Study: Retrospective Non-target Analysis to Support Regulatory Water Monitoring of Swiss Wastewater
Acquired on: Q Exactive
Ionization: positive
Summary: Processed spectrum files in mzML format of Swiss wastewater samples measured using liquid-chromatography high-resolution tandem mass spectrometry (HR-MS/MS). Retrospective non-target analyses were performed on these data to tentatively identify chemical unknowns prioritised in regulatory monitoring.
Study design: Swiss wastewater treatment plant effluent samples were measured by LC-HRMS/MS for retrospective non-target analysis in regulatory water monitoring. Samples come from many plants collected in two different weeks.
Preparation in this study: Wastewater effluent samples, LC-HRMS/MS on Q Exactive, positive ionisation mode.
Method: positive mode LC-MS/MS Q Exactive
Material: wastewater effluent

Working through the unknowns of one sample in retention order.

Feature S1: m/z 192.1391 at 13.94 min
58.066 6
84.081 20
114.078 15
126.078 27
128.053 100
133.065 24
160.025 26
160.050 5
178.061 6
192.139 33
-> Tentative composition C12H18NO+. Much of the strong signal is not assigned to this ion.

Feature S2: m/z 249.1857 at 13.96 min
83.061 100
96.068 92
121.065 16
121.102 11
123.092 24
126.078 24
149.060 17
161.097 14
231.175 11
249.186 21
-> The ion is C16H25O2+. This scan alone may not settle the call.

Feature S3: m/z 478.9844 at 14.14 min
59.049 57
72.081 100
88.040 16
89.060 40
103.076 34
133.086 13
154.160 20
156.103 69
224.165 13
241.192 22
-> Fragments with one fitting formula: 156.103 C8H14NO2+, 154.160 C10H20N+, 133.086 C6H13O3+, 103.076 C5H11O2+, 89.060 C4H9O2+, 88.040 C3H6NO2+, 72.081 C4H10N+, 59.049 C3H7O+. No formula scored well. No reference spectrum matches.

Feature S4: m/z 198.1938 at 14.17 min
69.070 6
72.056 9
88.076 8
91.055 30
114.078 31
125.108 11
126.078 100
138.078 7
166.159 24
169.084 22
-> No formula scored well. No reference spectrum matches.

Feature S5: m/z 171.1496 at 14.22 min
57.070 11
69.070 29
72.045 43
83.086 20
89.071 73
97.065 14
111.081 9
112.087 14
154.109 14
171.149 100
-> Tentatively 3-Cyclohexyl-1,1-dimethylurea, CN(C)C(=O)NC1CCCCC1 (C9H18N2O, [M+H]+). (p = 0.57).
Ranked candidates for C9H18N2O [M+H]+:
  3-Cyclohexyl-1,1-dimethylurea, CN(C)C(=O)NC1CCCCC1: 0.57
  none of these: 0.43
Assigned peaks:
  57.070 C4H9+ (loss of C5H10N2O)
  69.070 C5H9+ (loss of C4H10N2O)
  72.045 C3H6NO+ (loss of C6H13N)
  83.086 C6H11+ (loss of C3H8N2O)
  89.071 C3H9N2O+ (loss of C6H10)
  97.065 C6H9O+ (loss of C3H10N2)
  111.081 C7H11O+ (loss of C2H8N2)
  171.149 C9H19N2O+ (precursor)

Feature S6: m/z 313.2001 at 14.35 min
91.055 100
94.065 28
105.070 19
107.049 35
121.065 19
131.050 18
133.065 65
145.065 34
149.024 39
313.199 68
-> Fragments with one fitting formula: 121.065 C8H9O+, 107.049 C7H7O+, 105.070 C8H9+, 94.065 C6H8N+, 91.055 C7H7+. No formula scored well. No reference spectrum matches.

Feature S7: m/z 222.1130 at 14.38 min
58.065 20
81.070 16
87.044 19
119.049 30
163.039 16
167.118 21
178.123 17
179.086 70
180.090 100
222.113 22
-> Tentative composition C12H16NO3+.

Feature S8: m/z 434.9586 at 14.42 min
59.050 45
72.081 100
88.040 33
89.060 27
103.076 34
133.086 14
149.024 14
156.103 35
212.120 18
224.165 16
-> Fragments with one fitting formula: 156.103 C8H14NO2+, 133.086 C6H13O3+, 103.076 C5H11O2+, 89.060 C4H9O2+, 88.040 C3H6NO2+, 72.081 C4H10N+, 59.050 C3H7O+. No formula scored well. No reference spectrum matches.

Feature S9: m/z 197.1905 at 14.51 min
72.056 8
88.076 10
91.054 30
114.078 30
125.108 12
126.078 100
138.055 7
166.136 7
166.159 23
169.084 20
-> Tentative composition C13H25O+. This spectrum alone may not be enough to confirm it. Much of the strong signal is not assigned to this ion.

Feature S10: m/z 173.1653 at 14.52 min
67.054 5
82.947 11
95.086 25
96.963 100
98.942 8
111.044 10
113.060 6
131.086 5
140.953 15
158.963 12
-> Likely formula C9H20N2O ([M+H]+, ion C9H21N2O+). Much of the strong signal is not assigned to this ion.

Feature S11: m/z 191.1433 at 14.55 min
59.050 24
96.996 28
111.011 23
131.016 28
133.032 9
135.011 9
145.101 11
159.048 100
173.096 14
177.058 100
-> Tentative composition C13H19O+. Much of the strong signal is not assigned to this ion.

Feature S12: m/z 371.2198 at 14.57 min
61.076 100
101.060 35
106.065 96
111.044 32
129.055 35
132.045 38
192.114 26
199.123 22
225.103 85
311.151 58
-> Likely formula C19H26N6O2 ([M+H]+, ion C19H27N6O2+). This scan alone may not settle the call. (p = 0.73).
Ranked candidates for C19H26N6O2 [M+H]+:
  CN(C)NC(=O)Nc1ccc(Cc2ccc(NC(=O)NN(C)C)cc2)cc1: 0.38
  none of these: 0.62
Assigned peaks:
  61.076 C2H9N2+
  101.060 C5H9O2+
  106.065 C7H8N+
  111.044 C6H7O2+
  132.045 C8H6NO+
  192.114 C10H14N3O+ (loss of C9H13N3O)
  199.123 C13H15N2+ (loss of C6H12N4O2)
  225.103 C14H13N2O+ (loss of C5H14N4O)
  311.151 C17H19N4O2+ (loss of C2H8N2)

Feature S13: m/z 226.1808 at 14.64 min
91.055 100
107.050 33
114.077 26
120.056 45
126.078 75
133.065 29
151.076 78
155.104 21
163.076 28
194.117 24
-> The ion is C13H24NO2+. This scan alone may not settle the call.

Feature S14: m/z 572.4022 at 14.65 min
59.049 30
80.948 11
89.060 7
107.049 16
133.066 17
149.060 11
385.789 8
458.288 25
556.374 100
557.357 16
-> Fragments with one fitting formula: 107.049 C7H7O+, 89.060 C4H9O2+, 59.049 C3H7O+. No formula scored well. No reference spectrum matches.

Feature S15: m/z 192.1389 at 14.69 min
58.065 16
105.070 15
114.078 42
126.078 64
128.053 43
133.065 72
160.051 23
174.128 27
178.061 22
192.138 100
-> Tentative composition C12H18NO+.

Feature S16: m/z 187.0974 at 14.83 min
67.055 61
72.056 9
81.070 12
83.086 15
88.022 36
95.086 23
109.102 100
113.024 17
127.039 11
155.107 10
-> Likely formula C9H14O4 ([M+H]+, ion C9H15O4+). (p = 0.87).
Assigned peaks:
  67.055 C5H7+ (loss of C4H8O4)
  81.070 C6H9+ (loss of C3H6O4)
  83.086 C6H11+ (loss of C3H4O4)
  95.086 C7H11+ (loss of C2H4O4)
  109.102 C8H13+ (loss of CH2O4)
  113.024 C5H5O3+ (loss of C4H10O)
  127.039 C6H7O3+ (loss of C3H8O)

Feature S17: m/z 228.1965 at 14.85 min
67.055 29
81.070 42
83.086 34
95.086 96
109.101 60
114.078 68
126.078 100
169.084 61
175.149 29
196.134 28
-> The ion is C13H26NO2+. This scan alone may not settle the call. (p = 0.98).
Assigned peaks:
  67.055 C5H7+ (loss of C8H19NO2)
  81.070 C6H9+ (loss of C7H17NO2)
  83.086 C6H11+ (loss of C7H15NO2)
  95.086 C7H11+ (loss of C6H15NO2)
  109.101 C8H13+ (loss of C5H13NO2)
  175.149 C13H19+ (loss of 2 H2O + NH3)

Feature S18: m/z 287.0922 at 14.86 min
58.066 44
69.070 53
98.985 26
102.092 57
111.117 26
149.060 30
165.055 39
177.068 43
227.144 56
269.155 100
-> Fragments with one fitting formula: 102.092 C5H12NO+, 69.070 C5H9+, 58.066 C3H8N+. No formula scored well. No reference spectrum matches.

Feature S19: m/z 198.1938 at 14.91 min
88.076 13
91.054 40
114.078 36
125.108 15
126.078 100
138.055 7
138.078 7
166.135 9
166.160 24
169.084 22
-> No formula scored well. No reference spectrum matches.

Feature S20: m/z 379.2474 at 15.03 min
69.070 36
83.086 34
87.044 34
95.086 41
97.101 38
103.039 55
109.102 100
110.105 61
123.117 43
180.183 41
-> Fragments with one fitting formula: 123.117 C9H15+, 109.102 C8H13+, 103.039 C4H7O3+, 97.101 C7H13+, 95.086 C7H11+, 87.044 C4H7O2+, 83.086 C6H11+, 69.070 C5H9+. No formula scored well. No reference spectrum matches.

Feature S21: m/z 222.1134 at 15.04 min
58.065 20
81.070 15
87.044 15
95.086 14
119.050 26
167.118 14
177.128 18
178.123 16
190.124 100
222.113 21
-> Tentative composition C12H16NO3+.

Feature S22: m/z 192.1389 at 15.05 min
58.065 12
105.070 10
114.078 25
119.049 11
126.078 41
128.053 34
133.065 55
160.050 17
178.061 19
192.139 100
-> Tentative composition C12H18NO+.

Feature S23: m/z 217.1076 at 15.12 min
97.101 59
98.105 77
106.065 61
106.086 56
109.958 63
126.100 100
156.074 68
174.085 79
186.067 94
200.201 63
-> Fragments with one fitting formula: 106.086 C4H12NO2+, 106.065 C7H8N+, 97.101 C7H13+. No formula scored well. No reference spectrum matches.

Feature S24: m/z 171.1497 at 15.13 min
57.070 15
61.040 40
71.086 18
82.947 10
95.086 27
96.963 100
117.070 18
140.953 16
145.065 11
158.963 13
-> The ion is C9H19N2O+. This scan alone may not settle the call. Much of the strong signal is not assigned to this ion.

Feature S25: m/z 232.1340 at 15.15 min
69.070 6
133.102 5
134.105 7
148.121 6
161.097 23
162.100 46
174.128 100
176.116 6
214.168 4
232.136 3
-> Fragments with one fitting formula: 174.128 C12H16N+, 133.102 C10H13+, 69.070 C5H9+. No formula scored well. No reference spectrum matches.

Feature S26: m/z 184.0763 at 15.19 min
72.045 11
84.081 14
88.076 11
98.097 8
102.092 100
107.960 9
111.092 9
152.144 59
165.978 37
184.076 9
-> Fragments with one fitting formula: 111.092 C6H11N2+, 88.076 C4H10NO+. No formula scored well. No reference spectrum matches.

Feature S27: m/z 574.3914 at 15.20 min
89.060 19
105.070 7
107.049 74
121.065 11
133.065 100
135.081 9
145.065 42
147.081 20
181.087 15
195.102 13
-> Tentative composition C37H52NO4+. (p = 0.56).
Assigned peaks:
  105.070 C8H9+
  107.049 C7H7O+
  121.065 C8H9O+
  133.065 C9H9O+
  135.081 C9H11O+
  145.065 C10H9O+
  147.081 C10H11O+
  181.087 C10H13O3+
  195.102 C11H15O3+

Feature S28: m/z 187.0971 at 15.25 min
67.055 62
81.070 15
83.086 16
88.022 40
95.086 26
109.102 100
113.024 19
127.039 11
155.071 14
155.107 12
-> Likely formula C9H14O4 ([M+H]+, ion C9H15O4+). (p = 0.88).
Assigned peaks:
  67.055 C5H7+ (loss of C4H8O4)
  81.070 C6H9+ (loss of C3H6O4)
  83.086 C6H11+ (loss of C3H4O4)
  95.086 C7H11+ (loss of C2H4O4)
  109.102 C8H13+ (loss of CH2O4)
  113.024 C5H5O3+ (loss of C4H10O)
  127.039 C6H7O3+ (loss of C3H8O)
  155.071 C8H11O3+ (loss of CH4O)

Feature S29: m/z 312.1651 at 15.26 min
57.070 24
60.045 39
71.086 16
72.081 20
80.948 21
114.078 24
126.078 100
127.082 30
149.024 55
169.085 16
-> Fragments with one fitting formula: 72.081 C4H10N+, 71.086 C5H11+, 60.045 C2H6NO+, 57.070 C4H9+. No formula scored well. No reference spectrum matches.

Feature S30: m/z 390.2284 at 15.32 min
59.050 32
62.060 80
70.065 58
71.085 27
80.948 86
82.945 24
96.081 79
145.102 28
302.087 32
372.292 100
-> Fragments with one fitting formula: 145.102 C11H13+, 96.081 C6H10N+, 71.085 C5H11+, 70.065 C4H8N+, 62.060 C2H8NO+, 59.050 C3H7O+. No formula scored well. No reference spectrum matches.

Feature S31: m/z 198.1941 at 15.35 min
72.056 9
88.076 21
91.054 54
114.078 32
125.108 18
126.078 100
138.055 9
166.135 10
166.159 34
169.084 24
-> No formula scored well. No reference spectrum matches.

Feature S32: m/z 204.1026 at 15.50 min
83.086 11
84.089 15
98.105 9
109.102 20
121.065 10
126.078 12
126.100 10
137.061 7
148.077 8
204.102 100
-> Likely formula C12H13NO2 ([M+H]+, ion C12H14NO2+).

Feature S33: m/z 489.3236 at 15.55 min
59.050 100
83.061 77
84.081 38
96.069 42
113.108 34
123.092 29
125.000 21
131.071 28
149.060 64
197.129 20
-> Fragments with one fitting formula: 131.071 C6H11O3+, 123.092 C7H11N2+, 113.108 C6H13N2+, 84.081 C5H10N+, 83.061 C4H7N2+, 59.050 C3H7O+. Tentative formulas, best first: C30H41N4O2+ 0.11. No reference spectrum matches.

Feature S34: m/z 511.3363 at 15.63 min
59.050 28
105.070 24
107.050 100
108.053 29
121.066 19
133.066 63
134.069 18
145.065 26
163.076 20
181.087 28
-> Fragments with one fitting formula: 121.066 C8H9O+, 107.050 C7H7O+, 105.070 C8H9+, 59.050 C3H7O+. No formula scored well. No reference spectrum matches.
